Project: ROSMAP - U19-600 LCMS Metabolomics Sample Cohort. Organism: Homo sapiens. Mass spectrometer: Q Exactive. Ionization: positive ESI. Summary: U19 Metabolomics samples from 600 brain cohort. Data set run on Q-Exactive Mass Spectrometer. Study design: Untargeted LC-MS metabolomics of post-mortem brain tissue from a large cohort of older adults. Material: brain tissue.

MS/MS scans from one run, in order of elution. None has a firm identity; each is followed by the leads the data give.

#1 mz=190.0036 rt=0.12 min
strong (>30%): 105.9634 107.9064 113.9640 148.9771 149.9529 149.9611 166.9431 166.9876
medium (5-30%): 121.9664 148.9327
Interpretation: Reads as inorganic or metal-containing ion. Estimated probability 0.80.

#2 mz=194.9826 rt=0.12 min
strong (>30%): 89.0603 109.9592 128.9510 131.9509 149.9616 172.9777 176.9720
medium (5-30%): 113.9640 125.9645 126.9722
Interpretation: Reads as inorganic or metal-containing ion. Estimated probability 0.80.

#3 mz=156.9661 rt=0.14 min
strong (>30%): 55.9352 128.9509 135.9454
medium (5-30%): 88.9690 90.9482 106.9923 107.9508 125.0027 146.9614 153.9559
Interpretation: Reads as inorganic or metal-containing ion. Estimated probability 0.80.

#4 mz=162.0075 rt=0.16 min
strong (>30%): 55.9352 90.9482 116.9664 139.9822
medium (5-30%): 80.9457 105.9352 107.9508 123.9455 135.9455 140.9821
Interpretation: Reads as inorganic or metal-containing ion. Estimated probability 0.80.

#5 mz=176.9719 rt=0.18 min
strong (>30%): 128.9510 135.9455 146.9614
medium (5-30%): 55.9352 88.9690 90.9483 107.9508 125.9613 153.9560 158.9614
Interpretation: Reads as inorganic or metal-containing ion. Estimated probability 0.80.

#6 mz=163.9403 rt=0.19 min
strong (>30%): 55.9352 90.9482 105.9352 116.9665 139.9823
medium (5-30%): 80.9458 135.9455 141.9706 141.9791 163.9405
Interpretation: Reads as inorganic or metal-containing ion. Estimated probability 0.80.

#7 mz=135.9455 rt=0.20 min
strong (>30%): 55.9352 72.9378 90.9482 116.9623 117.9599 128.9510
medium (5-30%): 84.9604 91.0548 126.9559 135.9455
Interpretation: Reads as inorganic or metal-containing ion. Estimated probability 0.80.

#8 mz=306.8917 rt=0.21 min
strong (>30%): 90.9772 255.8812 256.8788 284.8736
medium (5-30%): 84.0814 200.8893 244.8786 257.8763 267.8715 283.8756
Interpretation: Reads as inorganic or metal-containing ion. Estimated probability 0.65.
